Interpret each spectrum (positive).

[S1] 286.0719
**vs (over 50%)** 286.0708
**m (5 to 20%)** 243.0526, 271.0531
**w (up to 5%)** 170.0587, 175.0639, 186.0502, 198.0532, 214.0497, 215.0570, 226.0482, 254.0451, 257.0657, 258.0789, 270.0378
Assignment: Fragments: 254.0451 C14H8NO4+, 214.0497 C12H8NO3+. Best ion formula, uncertain: C15H12NO5+. Retention time: 2.3 min.

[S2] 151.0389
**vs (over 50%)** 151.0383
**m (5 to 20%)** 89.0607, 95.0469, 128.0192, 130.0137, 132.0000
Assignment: Best ion formula, uncertain: C8H7O3+. A better scan would help confirm this. Retention time: 2.3 min.

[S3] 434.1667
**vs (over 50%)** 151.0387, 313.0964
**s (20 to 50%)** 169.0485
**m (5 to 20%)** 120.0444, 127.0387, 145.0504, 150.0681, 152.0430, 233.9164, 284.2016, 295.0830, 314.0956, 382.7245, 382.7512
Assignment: Fragment formulas: 151.0387 C8H7O3+, 145.0504 C6H9O4+. Ion C18H28NO11+, likely [M+NH4]+ of C18H24O11; structure open. Retention time: 2.3 min.

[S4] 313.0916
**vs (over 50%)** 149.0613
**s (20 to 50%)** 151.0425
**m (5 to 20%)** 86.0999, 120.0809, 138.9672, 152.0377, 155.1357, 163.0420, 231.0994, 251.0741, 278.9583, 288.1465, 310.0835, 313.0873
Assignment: Best ion formula, uncertain: C14H17O8+. A better scan would help confirm this. Much of the strong signal is not assigned to this ion. Retention time: 2.3 min.

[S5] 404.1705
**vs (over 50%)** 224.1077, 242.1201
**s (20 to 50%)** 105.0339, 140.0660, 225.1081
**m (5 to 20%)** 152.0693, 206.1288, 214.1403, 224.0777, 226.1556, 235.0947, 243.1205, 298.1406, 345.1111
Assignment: Peaks explained: 224.1077 C15H14NO+, 224.0777 C7H14NO7+, 105.0339 C7H5O+. Ion C21H26NO7+, likely [M+H]+ of C21H25NO7; structure open. (p = 0.80). Retention time: 2.3 min.

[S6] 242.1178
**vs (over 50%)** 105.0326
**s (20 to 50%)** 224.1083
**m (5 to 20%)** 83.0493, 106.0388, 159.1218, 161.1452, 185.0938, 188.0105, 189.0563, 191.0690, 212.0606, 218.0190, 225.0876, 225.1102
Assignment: Main product ions: 224.1083 C15H14NO+, 83.0493 C5H7O+. Best ion formula, uncertain: C15H16NO2+. May be an in-source fragment. Retention time: 2.3 min.

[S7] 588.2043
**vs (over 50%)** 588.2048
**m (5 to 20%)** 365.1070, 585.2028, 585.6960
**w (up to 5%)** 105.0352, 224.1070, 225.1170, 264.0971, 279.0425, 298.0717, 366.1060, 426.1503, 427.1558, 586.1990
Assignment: Best ion formula, uncertain: C27H35NNaO12+. This ion alone may not settle the call. Retention time: 2.4 min.

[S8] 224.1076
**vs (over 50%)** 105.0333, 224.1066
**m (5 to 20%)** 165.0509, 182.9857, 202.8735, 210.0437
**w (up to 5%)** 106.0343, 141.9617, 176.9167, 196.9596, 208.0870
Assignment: Best ion formula, uncertain: C15H14NO+. May be an in-source fragment. (p = 0.73). Retention time: 2.4 min.

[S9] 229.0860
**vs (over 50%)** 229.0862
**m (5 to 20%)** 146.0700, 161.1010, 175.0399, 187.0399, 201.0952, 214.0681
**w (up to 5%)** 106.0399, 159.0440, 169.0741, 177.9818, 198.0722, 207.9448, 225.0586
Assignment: Composition C14H13O3+; not identified further. Retention time: 2.4 min.

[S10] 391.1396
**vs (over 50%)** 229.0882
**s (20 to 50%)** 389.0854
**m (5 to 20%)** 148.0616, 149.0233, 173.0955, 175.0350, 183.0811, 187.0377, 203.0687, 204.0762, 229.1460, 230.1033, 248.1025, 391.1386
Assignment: Composition C20H23O8+; not identified further. A better scan would help confirm this. Much of the strong signal is not assigned to this ion. Retention time: 2.4 min.

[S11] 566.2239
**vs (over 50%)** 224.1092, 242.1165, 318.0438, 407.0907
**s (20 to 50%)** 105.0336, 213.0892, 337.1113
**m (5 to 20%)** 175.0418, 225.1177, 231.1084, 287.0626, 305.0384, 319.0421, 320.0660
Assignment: Composition C27H36NO12+; not identified further. A better scan would help confirm this. Retention time: 2.4 min.

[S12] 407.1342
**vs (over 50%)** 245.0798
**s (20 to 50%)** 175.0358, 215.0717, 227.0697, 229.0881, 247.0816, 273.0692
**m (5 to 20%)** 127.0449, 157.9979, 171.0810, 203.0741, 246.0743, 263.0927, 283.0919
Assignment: Ion C20H23O9+, likely [M+H]+ of C20H22O9; structure open. Retention time: 2.4 min.

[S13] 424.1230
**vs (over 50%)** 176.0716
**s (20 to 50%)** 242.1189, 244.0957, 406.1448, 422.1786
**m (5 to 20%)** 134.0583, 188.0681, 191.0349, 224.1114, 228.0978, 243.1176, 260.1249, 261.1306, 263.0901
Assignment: Best ion formula, uncertain: C19H22NO10+. A better scan would help confirm this. (p = 0.57). Retention time: 2.4 min.

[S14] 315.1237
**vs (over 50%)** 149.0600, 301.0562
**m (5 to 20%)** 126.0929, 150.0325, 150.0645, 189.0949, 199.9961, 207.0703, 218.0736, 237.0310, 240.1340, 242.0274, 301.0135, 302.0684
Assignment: Ion C18H19O5+, likely [M+H]+ of C18H18O5; structure open. Much of the strong signal is not assigned to this ion. Retention time: 2.4 min.

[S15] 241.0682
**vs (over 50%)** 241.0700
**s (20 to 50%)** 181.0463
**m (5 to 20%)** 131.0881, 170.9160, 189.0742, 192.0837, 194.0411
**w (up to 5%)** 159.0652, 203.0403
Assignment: Best ion formula, uncertain: C9H14NaO6+. Retention time: 2.4 min.

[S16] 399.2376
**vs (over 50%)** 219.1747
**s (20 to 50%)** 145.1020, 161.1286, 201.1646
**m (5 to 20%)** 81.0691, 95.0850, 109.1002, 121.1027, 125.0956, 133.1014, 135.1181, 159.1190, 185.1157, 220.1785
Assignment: Ion C21H35O7+, likely [M+H]+ of C21H34O7; structure open. A better scan would help confirm this. (p = 0.72). Retention time: 2.4 min.

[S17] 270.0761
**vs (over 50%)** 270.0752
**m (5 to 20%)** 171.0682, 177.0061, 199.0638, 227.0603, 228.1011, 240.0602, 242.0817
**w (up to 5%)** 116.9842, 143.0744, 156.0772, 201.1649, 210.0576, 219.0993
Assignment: Best ion formula, uncertain: C15H12NO4+. Retention time: 2.4 min.

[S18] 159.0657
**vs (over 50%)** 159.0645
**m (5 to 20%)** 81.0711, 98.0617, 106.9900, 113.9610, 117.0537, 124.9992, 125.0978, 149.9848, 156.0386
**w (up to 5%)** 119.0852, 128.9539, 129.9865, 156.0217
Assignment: Best ion formula, uncertain: C7H11O4+. A better scan would help confirm this. Retention time: 2.5 min.

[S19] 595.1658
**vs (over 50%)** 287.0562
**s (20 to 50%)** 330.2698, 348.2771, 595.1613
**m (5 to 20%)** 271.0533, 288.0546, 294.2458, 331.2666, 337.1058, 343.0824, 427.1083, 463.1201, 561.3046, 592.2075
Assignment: Best ion formula, uncertain: C27H31O15+. A better scan would help confirm this. Retention time: 2.5 min.

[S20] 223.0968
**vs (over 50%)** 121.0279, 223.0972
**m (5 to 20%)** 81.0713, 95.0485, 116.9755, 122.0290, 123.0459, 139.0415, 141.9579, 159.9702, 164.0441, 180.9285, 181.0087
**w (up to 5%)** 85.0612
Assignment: Peaks explained: 121.0279 C7H5O2+, 95.0485 C6H7O+. Ion C12H15O4+, likely [M+H]+ of C12H14O4; structure open. (p = 0.72). Retention time: 2.5 min.
Possible structures for C12H14O4 [M+H]+ (probability): oxolan-2-ylmethyl 2-hydroxybenzoate, O=C(OCC1CCCO1)c1ccccc1O, p=0.05 | Blattellaquinone, CC(C)CC(=O)OCC1=CC(=O)C=CC1=O, p=0.04 | 4-(4-ethoxyphenyl)-4-oxobutanoic acid, CCOc1ccc(C(=O)CCC(=O)O)cc1, p=0.03 | something else, p=0.88

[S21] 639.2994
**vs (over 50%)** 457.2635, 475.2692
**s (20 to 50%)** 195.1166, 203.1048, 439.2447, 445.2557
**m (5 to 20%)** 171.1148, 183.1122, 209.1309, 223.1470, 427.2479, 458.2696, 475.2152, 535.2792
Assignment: Fragment formulas: 457.2635 C20H41O11+, 445.2557 C24H38NaO6+, 439.2447 C25H36NaO5+, 427.2479 C24H36NaO5+, 203.1048 C11H16NaO2+, 195.1166 C15H15+. Best ion formula, uncertain: C30H48NaO13+. (p = 0.57). Retention time: 2.5 min.

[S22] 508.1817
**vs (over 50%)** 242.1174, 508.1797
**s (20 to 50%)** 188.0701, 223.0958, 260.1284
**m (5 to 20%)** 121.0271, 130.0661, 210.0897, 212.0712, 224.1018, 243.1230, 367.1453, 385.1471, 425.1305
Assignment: Ion C24H30NO11+, likely [M+H]+ of C24H29NO11; structure open. A better scan would help confirm this. (p = 0.83). Retention time: 2.5 min.

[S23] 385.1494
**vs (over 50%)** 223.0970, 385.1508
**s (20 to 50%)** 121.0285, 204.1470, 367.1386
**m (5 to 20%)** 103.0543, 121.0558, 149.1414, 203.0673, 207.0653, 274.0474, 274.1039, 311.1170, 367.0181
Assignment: Best ion formula, uncertain: C18H25O9+. (p = 0.87). Retention time: 2.5 min.

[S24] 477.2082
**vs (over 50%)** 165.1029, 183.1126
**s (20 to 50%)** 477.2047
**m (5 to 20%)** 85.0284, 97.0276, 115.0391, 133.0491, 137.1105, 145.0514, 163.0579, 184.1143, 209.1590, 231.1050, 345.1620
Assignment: Low-mass fragments fit 165.1029 C9H13N2O+, 145.0514 C7H5N4+, 115.0391 C5H7O3+. Retention time: 2.5 min.

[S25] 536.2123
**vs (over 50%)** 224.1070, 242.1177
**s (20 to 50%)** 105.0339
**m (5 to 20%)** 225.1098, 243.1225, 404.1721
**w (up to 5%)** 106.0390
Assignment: Best ion formula, uncertain: C26H34NO11+. (p = 0.68). Retention time: 2.6 min.

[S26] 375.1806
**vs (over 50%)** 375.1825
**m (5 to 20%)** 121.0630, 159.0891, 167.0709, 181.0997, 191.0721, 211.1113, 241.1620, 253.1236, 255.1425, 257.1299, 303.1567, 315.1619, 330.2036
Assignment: Best ion formula, uncertain: C21H27O6+. A better scan would help confirm this. Retention time: 2.6 min.

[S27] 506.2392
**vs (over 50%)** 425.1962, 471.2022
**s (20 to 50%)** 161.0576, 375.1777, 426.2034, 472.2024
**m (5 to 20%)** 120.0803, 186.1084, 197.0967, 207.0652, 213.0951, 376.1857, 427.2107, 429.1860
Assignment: Ion C26H36NO9+, likely [M+NH4]+ of C26H32O9; structure open. (p = 0.84). Retention time: 2.6 min.
Possible structures for C26H32O9 [M+NH4]+ (probability): Ichangin, CC(C)(O)C1CC(=O)C2(C)C(CCC3(C)C(c4ccoc4)OC(=O)C4OC432)C12COC(=O)CC2O, p=0.20 | 22-deoxy-10-oxominiolutelide B, COC(=O)C12C(=O)C(C)OC3OC(=O)C(C)(CC4C(C)C5=CC(=O)OC(C)(C)C5=CC(O)C41C)C32, p=0.07 | Chrysogenolide C, COC(=O)C12C(=O)C(C)OC3OC(=O)C(C)(CC4C(C)(O)C5=CC(=O)OC(C)(C)C5=CCC41C)C32, p=0.04 | something else, p=0.69

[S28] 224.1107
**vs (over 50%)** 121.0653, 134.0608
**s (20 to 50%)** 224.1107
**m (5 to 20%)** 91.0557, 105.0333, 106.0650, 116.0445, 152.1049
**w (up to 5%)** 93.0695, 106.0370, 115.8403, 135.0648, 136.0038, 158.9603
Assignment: Ion C12H18NOS+, likely [M+H]+ of C12H17NOS; structure open. A better scan would help confirm this. (p = 0.78). Retention time: 2.6 min.

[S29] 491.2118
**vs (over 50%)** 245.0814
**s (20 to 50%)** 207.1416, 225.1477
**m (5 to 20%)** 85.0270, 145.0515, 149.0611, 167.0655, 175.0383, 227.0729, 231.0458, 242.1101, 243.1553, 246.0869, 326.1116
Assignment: Best ion formula, uncertain: C22H35O12+. A better scan would help confirm this. Retention time: 2.7 min.

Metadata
Species: Citrus sinensis
Mass spectrometer: maXis 4G
Preparation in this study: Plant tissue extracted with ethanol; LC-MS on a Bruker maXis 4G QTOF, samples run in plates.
Run details: hlb disease rating: 2.5; genotype: rootstock: Swingle; health: Unclassified; strain: Valencia; material: Roots
Project: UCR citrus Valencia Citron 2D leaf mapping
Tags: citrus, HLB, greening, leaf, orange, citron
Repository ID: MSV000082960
